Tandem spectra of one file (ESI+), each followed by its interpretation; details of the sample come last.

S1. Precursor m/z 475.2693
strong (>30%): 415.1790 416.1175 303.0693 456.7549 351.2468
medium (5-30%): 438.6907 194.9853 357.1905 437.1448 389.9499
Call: Tentative composition C28H35N4O3+. A better scan would help confirm this. Much of the strong signal is not assigned to this ion. RT = 221 s

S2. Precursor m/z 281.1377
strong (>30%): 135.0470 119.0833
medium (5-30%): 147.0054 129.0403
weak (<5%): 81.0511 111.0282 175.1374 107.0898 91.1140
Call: Composition C15H21O5+; not identified further. A better scan would help confirm this. Much of the strong signal is not assigned to this ion. RT = 248 s

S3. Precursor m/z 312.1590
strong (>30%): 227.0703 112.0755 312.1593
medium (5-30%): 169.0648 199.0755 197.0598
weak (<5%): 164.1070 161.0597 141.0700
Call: Likely Piperettine, O=C(C=CC=CC=Cc1ccc2c(c1)OCO2)N1CCCCC1 (C19H21NO3, [M+H]+). Likely class: Benzodioxoles. Estimated probability 0.71. RT = 268 s.
Possible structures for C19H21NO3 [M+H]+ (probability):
- Piperettine, O=C(C=CC=CC=Cc1ccc2c(c1)OCO2)N1CCCCC1 (0.71)
- not listed (0.29)
Fragment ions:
- m/z 312.1593 precursor
- m/z 227.0703 C14H11O3+ from *C(=O)C=CC=CC=Cc1ccc2c(c1)OCO2
- m/z 199.0755 C13H11O2+ from *C=CC=CC=Cc1ccc2c(c1)OCO2
- m/z 197.0598 C13H9O2+
- m/z 169.0648 C12H9O+
- m/z 164.1070 C10H14NO+ from *C=CC=CC(=O)N1CCCCC1
- m/z 161.0597 C10H9O2+
- m/z 112.0755 C6H10NO+ from *C(=O)N1CCCCC1

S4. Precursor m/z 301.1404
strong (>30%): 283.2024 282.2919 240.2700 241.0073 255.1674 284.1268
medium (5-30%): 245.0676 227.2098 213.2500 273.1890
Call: Composition C16H22NaO4+; not identified further. Another ion of the same compound would help confirm this. RT = 316 s

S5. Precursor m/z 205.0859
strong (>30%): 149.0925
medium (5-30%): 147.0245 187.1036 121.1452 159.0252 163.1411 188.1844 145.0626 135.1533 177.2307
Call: Tentative composition C12H13O3+. A better scan would help confirm this. Much of the strong signal is not assigned to this ion. RT = 185 s

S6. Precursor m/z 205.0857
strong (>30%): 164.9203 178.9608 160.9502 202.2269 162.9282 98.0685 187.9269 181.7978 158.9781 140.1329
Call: Likely inorganic or metal-containing ion. Estimated probability 0.80. RT = 214 s

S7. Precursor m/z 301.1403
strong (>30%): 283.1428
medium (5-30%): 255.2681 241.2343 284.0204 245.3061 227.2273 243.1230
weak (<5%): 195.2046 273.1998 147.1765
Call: Tentative composition C16H22NaO4+. A better scan would help confirm this. RT = 261 s

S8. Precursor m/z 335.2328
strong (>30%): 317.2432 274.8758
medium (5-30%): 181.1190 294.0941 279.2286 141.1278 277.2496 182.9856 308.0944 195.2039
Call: Tentative composition C19H31N2O3+. A better scan would help confirm this. Much of the strong signal is not assigned to this ion. RT = 289 s

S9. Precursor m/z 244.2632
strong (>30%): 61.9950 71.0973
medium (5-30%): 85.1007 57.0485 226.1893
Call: Tentative composition C15H34NO+. Much of the strong signal is not assigned to this ion. RT = 345 s

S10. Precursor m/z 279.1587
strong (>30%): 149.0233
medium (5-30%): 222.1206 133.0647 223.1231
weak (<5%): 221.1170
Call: Likely Dibutyl phthalate, CCCCOC(=O)c1ccccc1C(=O)OCCCC or a close isomer (C16H22O4, [M+H]+). Likely class: Benzene and substituted derivatives. Estimated probability 0.74. RT = 290 s.
Possible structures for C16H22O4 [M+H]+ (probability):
- Dibutyl phthalate, CCCCOC(=O)c1ccccc1C(=O)OCCCC (0.74)
- Diisobutyl phthalate, CC(C)COC(=O)c1ccccc1C(=O)OCC(C)C (0.06)
- not listed (0.20)
Fragment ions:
- m/z 149.0233 C8H5O3+
- m/z 133.0647 C9H9O+

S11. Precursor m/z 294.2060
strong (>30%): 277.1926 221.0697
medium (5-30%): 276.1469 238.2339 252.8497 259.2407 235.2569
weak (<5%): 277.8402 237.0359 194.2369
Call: Composition C17H28NO3+; not identified further. A better scan would help confirm this. Much of the strong signal is not assigned to this ion. RT = 285 s

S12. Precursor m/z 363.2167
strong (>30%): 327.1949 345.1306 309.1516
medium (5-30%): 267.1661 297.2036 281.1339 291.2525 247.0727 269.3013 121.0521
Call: Composition C21H31O5+; not identified further. A better scan would help confirm this. Much of the strong signal is not assigned to this ion. RT = 180 s

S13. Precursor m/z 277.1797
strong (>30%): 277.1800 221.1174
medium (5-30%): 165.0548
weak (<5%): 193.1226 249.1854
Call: Likely formula C17H24O3 ([M+H]+, ion C17H25O3+). Estimated probability 0.82. RT = 281 s.
Fragment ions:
- m/z 277.1800 precursor
- m/z 221.1174 C13H17O3+ (loss of C4H8)
- m/z 193.1226 C12H17O2+ (loss of C5H8O)
- m/z 165.0548 C9H9O3+

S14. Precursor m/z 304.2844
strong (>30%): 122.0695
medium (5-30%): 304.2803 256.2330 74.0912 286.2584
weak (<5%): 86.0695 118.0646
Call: Tentative composition C17H38NO3+. A better scan would help confirm this. Much of the strong signal is not assigned to this ion. RT = 340 s

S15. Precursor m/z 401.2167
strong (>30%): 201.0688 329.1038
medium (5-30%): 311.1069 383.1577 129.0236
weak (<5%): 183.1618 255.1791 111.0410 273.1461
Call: Composition C20H33O8+; not identified further. A better scan would help confirm this. Much of the strong signal is not assigned to this ion. RT = 207 s

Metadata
Species: Homo sapiens
Method: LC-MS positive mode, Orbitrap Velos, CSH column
Material: plasma
Extract: modified Folch chloroform/methanol
Study: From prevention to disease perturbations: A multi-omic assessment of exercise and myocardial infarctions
